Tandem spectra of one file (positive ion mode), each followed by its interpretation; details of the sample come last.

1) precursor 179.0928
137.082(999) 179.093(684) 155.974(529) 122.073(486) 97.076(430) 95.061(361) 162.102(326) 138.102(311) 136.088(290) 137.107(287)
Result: Likely formula C8H10N4O ([M+H]+, ion C8H11N4O+). (p = 0.82). tR 12.1 min.
Fragment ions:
95.061 = C5H7N2+
97.076 = C5H9N2+
136.088 = C7H10N3+
137.082 = C6H9N4+
179.093 = precursor

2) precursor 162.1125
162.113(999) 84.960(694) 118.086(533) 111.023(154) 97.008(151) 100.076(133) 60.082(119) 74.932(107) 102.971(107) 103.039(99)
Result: Likely formula C7H16NO3 ([M]+, ion C7H16NO3+). tR 0.3 min.

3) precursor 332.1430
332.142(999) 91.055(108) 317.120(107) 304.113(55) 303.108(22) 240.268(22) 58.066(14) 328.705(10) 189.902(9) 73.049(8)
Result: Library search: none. Tentative formulas, best first: C17H22N3O2S+ 0.55; C25H18N+ 0.44. If right, neutral C17H21N3O2S, [M+H]+. Assuming C17H22N3O2S+: main product ions: 304.113 C15H18N3O2S+, 91.055 C7H7+, 58.066 C3H8N+. Mass differences fit C2H4 to 304.113. tR 8.1 min.

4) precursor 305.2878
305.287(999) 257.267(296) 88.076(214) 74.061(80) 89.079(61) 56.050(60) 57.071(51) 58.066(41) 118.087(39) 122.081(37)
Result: Tentative composition C17H38NO3+. What was isolated is the M+1 isotope of that ion. (p = 0.89). tR 5.6 min.

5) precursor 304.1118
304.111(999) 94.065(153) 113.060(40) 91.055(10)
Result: Tentative composition C15H18N3O2S+. (p = 0.76). tR 8.3 min.
Fragment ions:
91.055 = C7H7+
94.065 = C6H8N+
113.060 = C6H9O2+
304.111 = precursor

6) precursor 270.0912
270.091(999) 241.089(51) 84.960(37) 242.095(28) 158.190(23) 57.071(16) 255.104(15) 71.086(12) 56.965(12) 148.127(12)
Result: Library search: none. Formula: undetermined. Small ions: 71.086 C5H11+, 57.071 C4H9+. tR 6.0 min.

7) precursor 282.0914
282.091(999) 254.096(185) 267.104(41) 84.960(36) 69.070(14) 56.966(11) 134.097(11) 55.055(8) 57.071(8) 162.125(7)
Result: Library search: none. Tentative formulas, best first: C20H12NO+ 0.36; C12H16N3O3S+ 0.09. Mass differences fit CO to 254.096. Small ions: 134.097 C9H12N+, 69.070 C5H9+. tR 6.6 min.

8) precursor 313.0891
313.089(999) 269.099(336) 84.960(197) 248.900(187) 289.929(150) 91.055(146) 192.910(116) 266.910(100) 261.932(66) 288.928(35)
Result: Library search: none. Formula: undetermined. Mass differences fit CO2 to 269.099. Small ions: 91.055 C7H7+. Possible markers: 91.055 (benzyl or tropylium). tR 4.4 min.

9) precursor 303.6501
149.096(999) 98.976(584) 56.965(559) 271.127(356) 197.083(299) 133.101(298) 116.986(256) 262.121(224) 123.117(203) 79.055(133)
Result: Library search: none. Formula: undetermined. Small ions: 79.055 C6H7+. tR 7.6 min.

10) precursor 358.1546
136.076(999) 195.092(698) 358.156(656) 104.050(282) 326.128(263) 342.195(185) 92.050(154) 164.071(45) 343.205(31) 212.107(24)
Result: Tentative composition C22H20N3O2+. (p = 0.80). tR 5.6 min.
Fragment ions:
92.050 = C6H6N+
104.050 = C7H6N+
136.076 = C8H10NO+
164.071 = C9H10NO2+
195.092 = C13H11N2+
326.128 = C21H16N3O+
358.156 = precursor

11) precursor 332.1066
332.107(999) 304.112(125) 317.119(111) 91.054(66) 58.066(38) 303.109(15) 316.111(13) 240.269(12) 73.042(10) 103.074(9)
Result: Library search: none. Formula: undetermined. Mass differences fit CO to 304.112. Small ions: 91.054 C7H7+, 58.066 C3H8N+. Possible markers: 91.054 (benzyl or tropylium). tR 8.1 min.

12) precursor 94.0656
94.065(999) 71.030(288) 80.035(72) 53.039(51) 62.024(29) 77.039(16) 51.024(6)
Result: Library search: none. Formula: undetermined. Small ions: 77.039 C6H5+, 53.039 C4H5+. tR 0.3 min.

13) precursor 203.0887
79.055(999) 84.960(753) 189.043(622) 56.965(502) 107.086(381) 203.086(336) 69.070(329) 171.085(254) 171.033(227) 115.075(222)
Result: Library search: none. Formula: undetermined. Small ions: 79.055 C6H7+. tR 5.3 min.

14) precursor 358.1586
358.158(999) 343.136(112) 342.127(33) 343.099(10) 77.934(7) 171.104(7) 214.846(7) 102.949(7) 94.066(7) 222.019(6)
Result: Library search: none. Tentative formulas, best first: C19H24N3O2S+ 0.48; C20H25NO3P+ 0.10. Small ions: 94.066 C6H8N+. tR 8.9 min.

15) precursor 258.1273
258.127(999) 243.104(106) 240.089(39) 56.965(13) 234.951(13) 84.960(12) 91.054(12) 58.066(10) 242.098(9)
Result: Tentative composition C19H16N+. (p = 0.70). tR 6.8 min.
Fragment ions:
58.066 = C3H8N+
91.054 = C7H7+
242.098 = C18H12N+
243.104 = C18H13N+•
258.127 = precursor
Ranked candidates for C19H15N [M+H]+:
7,9-dimethylbenzo[c]acridine, Cc1ccc2nc3c(ccc4ccccc43)c(C)c2c1, p=0.20
9-(4-methylphenyl)carbazole, Cc1ccc(-n2c3ccccc3c3ccccc32)cc1, p=0.03
other, p=0.77

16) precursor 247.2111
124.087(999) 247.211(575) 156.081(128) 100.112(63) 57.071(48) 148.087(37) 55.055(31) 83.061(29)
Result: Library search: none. Formula: undetermined. tR 7.4 min.

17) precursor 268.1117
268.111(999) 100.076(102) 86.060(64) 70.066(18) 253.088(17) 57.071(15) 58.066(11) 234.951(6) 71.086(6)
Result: Tentative composition C12H18N3O2S+. (p = 0.51). tR 5.6 min.
Fragment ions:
57.071 = C4H9+
58.066 = C3H8N+
70.066 = C4H8N+
71.086 = C5H11+
86.060 = C4H8NO+
100.076 = C5H10NO+
253.088 = C11H15N3O2S+•
268.111 = precursor

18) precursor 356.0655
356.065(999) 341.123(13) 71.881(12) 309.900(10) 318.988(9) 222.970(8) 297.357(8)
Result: Reads as inorganic or metal-containing ion. (p = 0.65). tR 9.5 min.

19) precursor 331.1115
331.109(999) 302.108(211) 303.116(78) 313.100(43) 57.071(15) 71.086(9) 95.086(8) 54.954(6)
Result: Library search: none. Tentative formulas, best first: C25H15O+ 0.71; C17H19N2O3S+ 0.15; C11H20N2NaO8+ 0.14. Assuming C25H15O+: main product ions: 313.100 C25H13+, 303.116 C24H15+. Mass differences fit H2O to 313.100, CO to 303.116. tR 7.9 min.

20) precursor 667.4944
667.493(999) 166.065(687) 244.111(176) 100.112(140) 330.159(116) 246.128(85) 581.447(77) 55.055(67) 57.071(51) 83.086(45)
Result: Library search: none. Formula: undetermined. Small ions: 100.112 C6H14N+, 83.086 C6H11+, 57.071 C4H9+, 55.055 C4H7+. tR 7.6 min.

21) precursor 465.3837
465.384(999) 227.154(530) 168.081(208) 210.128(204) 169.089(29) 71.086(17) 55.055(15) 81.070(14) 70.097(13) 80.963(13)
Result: Tentative composition C31H49N2O+. (p = 0.53). tR 8.7 min.
Fragment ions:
168.081 = C12H10N+
210.128 = C15H16N+
227.154 = C15H19N2+
465.384 = precursor

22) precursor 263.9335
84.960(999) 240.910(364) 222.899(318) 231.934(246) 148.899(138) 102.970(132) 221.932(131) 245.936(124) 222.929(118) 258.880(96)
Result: Reads as inorganic or metal-containing ion. (p = 0.65). tR 0.5 min.

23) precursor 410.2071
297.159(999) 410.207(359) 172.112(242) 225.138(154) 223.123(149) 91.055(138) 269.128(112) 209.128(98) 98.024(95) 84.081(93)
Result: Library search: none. Tentative formulas, best first: C23H28N3O4+ 0.51. If right, neutral C23H27N3O4, [M+H]+. Assuming C23H28N3O4+: main product ions: 297.159 C18H21N2O2+, 269.128 C16H17N2O2+, 225.138 C15H17N2+, 223.123 C15H15N2+, 209.128 C11H17N2O2+, 172.112 C12H14N+, 98.024 C4H4NO2+, 91.055 C7H7+, 84.081 C5H10N+. tR 6.3 min.

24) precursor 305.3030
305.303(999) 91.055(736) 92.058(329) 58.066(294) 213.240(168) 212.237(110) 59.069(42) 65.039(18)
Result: Benzododecinium, CCCCCCCCCCCC[N+](C)(C)Cc1ccccc1 or a close isomer (C21H38N, [M]+). What was isolated is the M+1 isotope of that ion. (p = 0.90). tR 6.3 min.

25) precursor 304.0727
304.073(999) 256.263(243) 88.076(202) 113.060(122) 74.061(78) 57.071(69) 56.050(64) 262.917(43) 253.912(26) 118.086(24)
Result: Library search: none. Formula: undetermined. Small ions: 113.060 C6H9O2+, 88.076 C4H10NO+, 74.061 C3H8NO+, 57.071 C4H9+, 56.050 C3H6N+. tR 5.7 min.

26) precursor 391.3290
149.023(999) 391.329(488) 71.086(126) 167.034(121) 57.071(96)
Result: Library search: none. Formula: undetermined. Small ions: 71.086 C5H11+, 57.071 C4H9+. tR 7.4 min.

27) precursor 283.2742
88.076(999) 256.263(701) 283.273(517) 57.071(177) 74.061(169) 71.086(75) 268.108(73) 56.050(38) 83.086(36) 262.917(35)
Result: Tentative composition C17H35N2O+. (p = 0.86). tR 7.4 min.
Fragment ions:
57.071 = C4H9+
71.086 = C5H11+
74.061 = C3H8NO+
88.076 = C4H10NO+
256.263 = C16H34NO+
283.273 = precursor

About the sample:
MS platform: Q Exactive Plus
Method: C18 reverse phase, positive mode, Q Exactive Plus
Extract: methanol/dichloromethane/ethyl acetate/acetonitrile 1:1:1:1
Material: backyard soil
State: OK
Setting: city: Oklahoma City
Study: Universtiy of Oklahoma USA soils 2019
